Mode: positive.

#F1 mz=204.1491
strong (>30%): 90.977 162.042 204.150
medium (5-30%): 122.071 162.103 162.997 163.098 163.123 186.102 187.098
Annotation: Mass differences fit C3H6 to 162.103. No formula scored well. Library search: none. Retention 479 s.

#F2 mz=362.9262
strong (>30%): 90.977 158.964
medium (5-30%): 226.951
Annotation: Probably not a sample metabolite as such: salt cluster ion, C5H5O10Na6+. Retention 479 s.

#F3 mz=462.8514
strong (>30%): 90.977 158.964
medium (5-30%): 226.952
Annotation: Probably not a sample metabolite as such: salt cluster ion, C4H8O10Cl2Na6K+. Retention 480 s.

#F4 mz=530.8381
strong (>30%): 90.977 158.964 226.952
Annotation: Probably not a sample metabolite as such: salt cluster ion, C5H9O12Cl2Na7K+. Retention 477 s.

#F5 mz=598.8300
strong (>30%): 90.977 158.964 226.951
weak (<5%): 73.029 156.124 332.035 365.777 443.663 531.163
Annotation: Reads as inorganic or metal-containing ion. Retention 479 s.

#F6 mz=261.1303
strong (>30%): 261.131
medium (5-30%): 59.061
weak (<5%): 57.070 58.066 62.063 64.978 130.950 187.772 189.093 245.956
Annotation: Tentative composition C10H22NaO6+. This ion alone may not settle the call. Retention 477 s.

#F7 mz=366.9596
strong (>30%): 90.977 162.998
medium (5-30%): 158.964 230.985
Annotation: Reads as inorganic or metal-containing ion. Retention 477 s.

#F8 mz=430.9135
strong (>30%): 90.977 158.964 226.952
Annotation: Reads as inorganic or metal-containing ion. Retention 479 s.

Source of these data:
Mass spectrometer: Q Exactive
Method: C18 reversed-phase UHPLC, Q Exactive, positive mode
Run type: blank
Data set: EMP 500 Metabolomics
Keywords: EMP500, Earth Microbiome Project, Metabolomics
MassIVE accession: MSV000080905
